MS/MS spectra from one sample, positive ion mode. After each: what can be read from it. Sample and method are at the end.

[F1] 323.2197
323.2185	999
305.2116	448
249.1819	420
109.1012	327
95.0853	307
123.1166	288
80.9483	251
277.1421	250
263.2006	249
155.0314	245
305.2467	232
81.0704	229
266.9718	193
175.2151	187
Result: Ion formula probably C19H31O4+. A better scan would help confirm this. (p = 0.85). Eluted at 240 s.
Annotated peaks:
  81.0704 C6H9+
  95.0853 C7H11+
  109.1012 C8H13+
  123.1166 C9H15+
  263.2006 C17H27O2+ (loss of C2H4O2)
  305.2116 C19H29O3+ (loss of H2O)
  323.2185 C19H31O4+ precursor

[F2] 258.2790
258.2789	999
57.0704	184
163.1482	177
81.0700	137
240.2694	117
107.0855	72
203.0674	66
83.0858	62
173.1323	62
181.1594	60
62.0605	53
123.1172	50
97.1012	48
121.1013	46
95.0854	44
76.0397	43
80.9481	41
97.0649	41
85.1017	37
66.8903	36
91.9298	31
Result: Ion formula probably C16H36NO+. (p = 0.84). Eluted at 241 s.
Annotated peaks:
  57.0704 C4H9+
  62.0605 C2H8NO+ (loss of C14H28)
  81.0700 C6H9+ (loss of C10H27NO)
  83.0858 C6H11+ (loss of C10H25NO)
  85.1017 C6H13+ (loss of C10H23NO)
  95.0854 C7H11+ (loss of C9H25NO)
  97.1012 C7H13+ (loss of C9H23NO)
  123.1172 C9H15+ (loss of C7H21NO)
  240.2694 C16H34N+ (loss of H2O)
  258.2789 C16H36NO+ precursor

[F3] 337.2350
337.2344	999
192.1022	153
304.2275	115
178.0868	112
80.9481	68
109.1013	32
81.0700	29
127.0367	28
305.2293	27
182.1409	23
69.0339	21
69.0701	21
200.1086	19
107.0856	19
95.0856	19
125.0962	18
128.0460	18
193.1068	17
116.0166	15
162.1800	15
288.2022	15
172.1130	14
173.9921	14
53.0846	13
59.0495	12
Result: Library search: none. Formula: undetermined. By mass alone: 172.1130 C12H14N+, 109.1013 C8H13+, 107.0856 C8H11+, 95.0856 C7H11+, 81.0700 C6H9+, 69.0701 C5H9+, 69.0339 C4H5O+, 59.0495 C3H7O+. Eluted at 233 s.

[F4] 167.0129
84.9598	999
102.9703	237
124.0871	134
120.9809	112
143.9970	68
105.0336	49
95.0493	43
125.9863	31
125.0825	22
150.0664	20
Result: Reads as calcium adduct ion (CaC5H7N2O2+). (p = 0.89). Eluted at 239 s.

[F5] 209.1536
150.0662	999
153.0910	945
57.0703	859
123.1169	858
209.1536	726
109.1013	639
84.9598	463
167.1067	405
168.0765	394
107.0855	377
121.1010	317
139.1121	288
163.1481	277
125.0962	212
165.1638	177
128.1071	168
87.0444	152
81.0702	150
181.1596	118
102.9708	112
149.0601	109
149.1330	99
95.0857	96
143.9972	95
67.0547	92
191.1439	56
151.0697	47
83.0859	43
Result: Ion formula C13H21O2+; adduct and structure open. (p = 0.99). Eluted at 235 s.
Annotated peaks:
  57.0703 C4H9+ (loss of C9H12O2)
  67.0547 C5H7+ (loss of C8H14O2)
  81.0702 C6H9+ (loss of C7H12O2)
  83.0859 C6H11+ (loss of C7H10O2)
  87.0444 C4H7O2+ (loss of C9H14)
  95.0857 C7H11+ (loss of C6H10O2)
  107.0855 C8H11+ (loss of C5H10O2)
  109.1013 C8H13+ (loss of C5H8O2)
  121.1010 C9H13+ (loss of C4H8O2)
  123.1169 C9H15+ (loss of C4H6O2)
  125.0962 C8H13O+ (loss of C5H8O)
  139.1121 C9H15O+ (loss of C4H6O)
  149.1330 C11H17+ (loss of C2H4O2)
  153.0910 C9H13O2+ (loss of C4H8)
  163.1481 C12H19+ (loss of CH2O2)
  165.1638 C12H21+ (loss of CO2)
  167.1067 C10H15O2+ (loss of C3H6)
  181.1596 C12H21O+ (loss of CO)
  191.1439 C13H19O+ (loss of H2O)
  209.1536 C13H21O2+ precursor

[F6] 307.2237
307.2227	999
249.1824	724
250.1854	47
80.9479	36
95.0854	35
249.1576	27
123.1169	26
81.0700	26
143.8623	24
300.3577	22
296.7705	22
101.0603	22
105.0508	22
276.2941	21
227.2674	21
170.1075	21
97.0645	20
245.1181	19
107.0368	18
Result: Ion formula probably C17H32NaO3+. (p = 0.58). Eluted at 229 s.
Annotated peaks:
  95.0854 C7H11+
  249.1824 C14H26NaO2+ (loss of C3H6O)
  307.2227 C17H32NaO3+ precursor

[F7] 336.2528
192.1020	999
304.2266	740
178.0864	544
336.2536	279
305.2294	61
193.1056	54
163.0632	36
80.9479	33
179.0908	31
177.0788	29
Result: Likely formula C20H33NO3 ([M+H]+, ion C20H34NO3+). (p = 0.73). Eluted at 235 s.
Ranked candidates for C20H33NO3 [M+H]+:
  0.10 2-[(E)-N-hydroxy-C-tridecylcarbonimidoyl]benzene-1,4-diol, CCCCCCCCCCCCCC(=NO)c1cc(O)ccc1O
  0.90 something else
Annotated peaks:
  178.0864 C10H12NO2+ (loss of C10H22O)
  192.1020 C11H14NO2+ (loss of C9H20O)
  304.2266 C19H30NO2+ (loss of CH4O)
  336.2536 C20H34NO3+ precursor

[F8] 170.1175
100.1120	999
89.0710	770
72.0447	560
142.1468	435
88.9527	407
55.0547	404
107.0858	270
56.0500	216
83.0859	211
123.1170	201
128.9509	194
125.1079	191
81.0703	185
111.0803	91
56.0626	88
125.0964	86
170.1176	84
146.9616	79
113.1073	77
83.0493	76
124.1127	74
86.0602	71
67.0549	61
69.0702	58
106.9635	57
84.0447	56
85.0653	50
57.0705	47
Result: Likely formula C9H15NO2 ([M+H]+, ion C9H16NO2+). (p = 0.82). Eluted at 236 s.
Annotated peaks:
  55.0547 C4H7+ (loss of C5H9NO2)
  56.0500 C3H6N+ (loss of C6H10O2)
  57.0705 C4H9+ (loss of C5H7NO2)
  67.0549 C5H7+ (loss of C4H9NO2)
  69.0702 C5H9+ (loss of C4H7NO2)
  72.0447 C3H6NO+ (loss of C6H10O)
  81.0703 C6H9+ (loss of C3H7NO2)
  83.0493 C5H7O+ (loss of C4H9NO)
  83.0859 C6H11+ (loss of C3H5NO2)
  84.0447 C4H6NO+ (loss of C5H10O)
  85.0653 C5H9O+ (loss of C4H7NO)
  86.0602 C4H8NO+ (loss of C5H8O)
  100.1120 C6H14N+ (loss of C3H2O2)
  107.0858 C8H11+ (loss of CH5NO2)
  111.0803 C7H11O+ (loss of C2H5NO)
  124.1127 C8H14N+ (loss of CH2O2)
  125.0964 C8H13O+ (loss of CH3NO)
  170.1176 C9H16NO2+ precursor

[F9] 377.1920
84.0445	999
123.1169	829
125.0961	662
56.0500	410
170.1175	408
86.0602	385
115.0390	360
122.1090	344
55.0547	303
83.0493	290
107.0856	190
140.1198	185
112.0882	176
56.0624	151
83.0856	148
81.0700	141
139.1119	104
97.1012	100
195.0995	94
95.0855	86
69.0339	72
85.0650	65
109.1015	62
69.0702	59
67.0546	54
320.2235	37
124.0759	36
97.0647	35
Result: Ion formula probably C19H30NaO6+. A better scan would help confirm this. (p = 0.77). Eluted at 237 s.
Annotated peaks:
  55.0547 C4H7+
  67.0546 C5H7+
  69.0339 C4H5O+
  69.0702 C5H9+
  81.0700 C6H9+
  83.0493 C5H7O+
  83.0856 C6H11+
  85.0650 C5H9O+
  95.0855 C7H11+
  97.1012 C7H13+
  107.0856 C8H11+
  109.1015 C8H13+
  115.0390 C5H7O3+
  123.1169 C9H15+
  125.0961 C8H13O+
  139.1119 C9H15O+
  195.0995 C9H16NaO3+ (loss of C10H14O3)

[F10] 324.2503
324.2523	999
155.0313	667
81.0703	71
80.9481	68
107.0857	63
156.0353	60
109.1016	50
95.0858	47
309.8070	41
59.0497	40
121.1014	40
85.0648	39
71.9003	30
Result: Ion formula C17H35NNaO3+; adduct and structure open. This ion alone may not settle the call. Eluted at 242 s.

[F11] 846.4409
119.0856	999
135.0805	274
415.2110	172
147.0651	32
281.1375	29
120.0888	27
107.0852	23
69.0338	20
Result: Ion formula probably C48H64NO12+. This ion alone may not settle the call. (p = 0.67). Eluted at 233 s.
Annotated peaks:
  119.0856 C9H11+
  135.0805 C9H11O+
  415.2110 C24H31O6+

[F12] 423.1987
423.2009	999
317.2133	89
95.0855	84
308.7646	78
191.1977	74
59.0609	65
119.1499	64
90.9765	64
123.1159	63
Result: Ion formula C20H32NaO8+; adduct and structure open. This ion alone may not settle the call. Eluted at 235 s.

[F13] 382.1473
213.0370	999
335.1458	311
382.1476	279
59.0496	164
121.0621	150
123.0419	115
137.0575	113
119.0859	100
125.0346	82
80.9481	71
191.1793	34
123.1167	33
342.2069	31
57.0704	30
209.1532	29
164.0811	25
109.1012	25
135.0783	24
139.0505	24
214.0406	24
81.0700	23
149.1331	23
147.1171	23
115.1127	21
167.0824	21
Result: Ion formula probably C16H25NNaO8+. (p = 0.64). Eluted at 237 s.
Annotated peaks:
  59.0496 C3H7O+
  119.0859 C9H11+
  121.0621 C6H10NaO+
  123.0419 C5H8NaO2+
  137.0575 C6H10NaO2+
  213.0370 C7H10NaO6+ (loss of C9H15NO2)
  382.1476 C16H25NNaO8+ precursor

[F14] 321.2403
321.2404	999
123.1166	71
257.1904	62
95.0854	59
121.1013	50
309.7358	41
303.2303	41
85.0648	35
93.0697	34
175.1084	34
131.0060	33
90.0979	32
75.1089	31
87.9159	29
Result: Ion formula probably C20H33O3+. A better scan would help confirm this. (p = 0.81). Eluted at 229 s.
Annotated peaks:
  85.0648 C5H9O+
  93.0697 C7H9+
  95.0854 C7H11+
  121.1013 C9H13+
  123.1166 C9H15+ (loss of C11H18O3)
  257.1904 C18H25O+ (loss of C2H8O2)
  303.2303 C20H31O2+ (loss of H2O)
  321.2404 C20H33O3+ precursor

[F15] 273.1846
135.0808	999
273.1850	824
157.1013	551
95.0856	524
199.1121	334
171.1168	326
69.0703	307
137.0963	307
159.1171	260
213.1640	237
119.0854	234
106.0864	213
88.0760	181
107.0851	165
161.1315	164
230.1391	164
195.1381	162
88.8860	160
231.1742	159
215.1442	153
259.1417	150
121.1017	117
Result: Ion formula probably C18H25O2+. (p = 0.79). Eluted at 238 s.
Ranked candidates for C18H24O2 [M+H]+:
  0.13 C=CC=CC=C(C)C=CC1=C(C)C(=O)C(O)CC1(C)C
  0.07 4-oxo-beta-apo-13-carotenone, CC(=O)C=CC=C(C)C=CC1=C(C)C(=O)CCC1(C)C
  0.06 CC12CCC(O)CC1=CCC1C3=C(CC(=O)CC3)CC12
  0.74 something else
Annotated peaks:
  69.0703 C5H9+
  95.0856 C7H11+ (loss of C11H14O2)
  107.0851 C8H11+ (loss of C10H14O2)
  119.0854 C9H11+ (loss of C9H14O2)
  121.1017 C9H13+ (loss of C9H12O2)
  135.0808 C9H11O+ (loss of C9H14O)
  137.0963 C9H13O+ (loss of C9H12O)
  157.1013 C12H13+ (loss of C6H12O2)
  159.1171 C12H15+ (loss of C6H10O2)
  171.1168 C13H15+ (loss of C5H10O2)
  195.1381 C12H19O2+ (loss of C6H6)
  199.1121 C14H15O+ (loss of C4H10O)
  213.1640 C16H21+ (loss of C2H4O2)
  215.1442 C15H19O+ (loss of C3H6O)
  231.1742 C16H23O+ (loss of C2H2O)
  273.1850 C18H25O2+ precursor

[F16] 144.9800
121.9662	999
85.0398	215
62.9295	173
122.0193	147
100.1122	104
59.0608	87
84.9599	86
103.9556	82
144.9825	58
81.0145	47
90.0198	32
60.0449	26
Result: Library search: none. Formula: undetermined. Eluted at 238 s.

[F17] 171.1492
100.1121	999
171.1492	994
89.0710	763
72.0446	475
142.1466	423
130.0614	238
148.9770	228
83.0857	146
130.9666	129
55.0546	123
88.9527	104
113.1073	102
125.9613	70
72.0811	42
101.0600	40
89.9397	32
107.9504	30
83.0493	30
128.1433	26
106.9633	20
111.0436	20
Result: Likely formula C9H18N2O ([M+H]+, ion C9H19N2O+). (p = 0.89). Eluted at 237 s.
Ranked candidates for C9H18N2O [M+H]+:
  0.32 3-Cyclohexyl-1,1-dimethylurea, CN(C)C(=O)NC1CCCCC1
  0.04 1-Cyclohexyl-3-ethylurea, CCNC(=O)NC1CCCCC1
  0.64 something else
Annotated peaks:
  55.0546 C4H7+ (loss of C5H12N2O)
  72.0446 C3H6NO+ (loss of C6H13N)
  72.0811 C4H10N+ (loss of C5H9NO)
  83.0857 C6H11+ (loss of C3H8N2O)
  89.0710 C3H9N2O+ (loss of C6H10)
  100.1121 C6H14N+ (loss of C3H5NO)
  113.1073 C6H13N2+ (loss of C3H6O)
  171.1492 C9H19N2O+ precursor

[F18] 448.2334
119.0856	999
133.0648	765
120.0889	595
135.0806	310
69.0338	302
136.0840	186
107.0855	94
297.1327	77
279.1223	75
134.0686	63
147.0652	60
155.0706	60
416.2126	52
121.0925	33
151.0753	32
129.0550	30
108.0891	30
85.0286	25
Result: Likely formula C24H30O7 ([M+NH4]+, ion C24H34NO7+). (p = 0.75). Eluted at 231 s.
Annotated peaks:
  69.0338 C4H5O+
  107.0855 C8H11+
  119.0856 C9H11+
  133.0648 C9H9O+
  135.0806 C9H11O+
  147.0652 C6H11O4+
  155.0706 C8H11O3+
  279.1223 C15H19O5+ (loss of C9H15NO2)
  297.1327 C15H21O6+ (loss of C9H13NO)

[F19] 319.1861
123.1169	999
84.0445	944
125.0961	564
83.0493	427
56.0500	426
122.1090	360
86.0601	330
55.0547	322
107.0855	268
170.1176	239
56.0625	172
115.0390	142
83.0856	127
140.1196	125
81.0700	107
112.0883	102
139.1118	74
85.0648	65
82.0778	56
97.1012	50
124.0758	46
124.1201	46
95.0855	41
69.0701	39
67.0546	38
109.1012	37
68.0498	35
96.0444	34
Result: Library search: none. Formula candidates: C14H27N2O6+, score 0.89. Top candidate: [M+H]+ of C14H26N2O6. Under C14H27N2O6+: fragment formulas: 170.1176 C9H16NO2+, 139.1118 C9H15O+, 125.0961 C8H13O+, 124.0758 C7H10NO+, 123.1169 C9H15+, 115.0390 C5H7O3+, 107.0855 C8H11+, 97.1012 C7H13+, 95.0855 C7H11+, 86.0601 C4H8NO+, 85.0648 C5H9O+, 84.0445 C4H6NO+, 83.0856 C6H11+, 83.0493 C5H7O+, 81.0700 C6H9+, 56.0500 C3H6N+, 55.0547 C4H7+. Eluted at 234 s.

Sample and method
Source given for the study: environmental samples
Mass spectrometer: Q Exactive
Preparation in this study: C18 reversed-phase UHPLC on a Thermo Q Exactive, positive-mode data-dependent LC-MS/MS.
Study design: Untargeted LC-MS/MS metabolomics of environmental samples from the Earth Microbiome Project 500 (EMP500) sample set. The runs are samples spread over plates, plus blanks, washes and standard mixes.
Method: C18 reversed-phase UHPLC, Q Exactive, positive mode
Project: EMP 500 Metabolomics
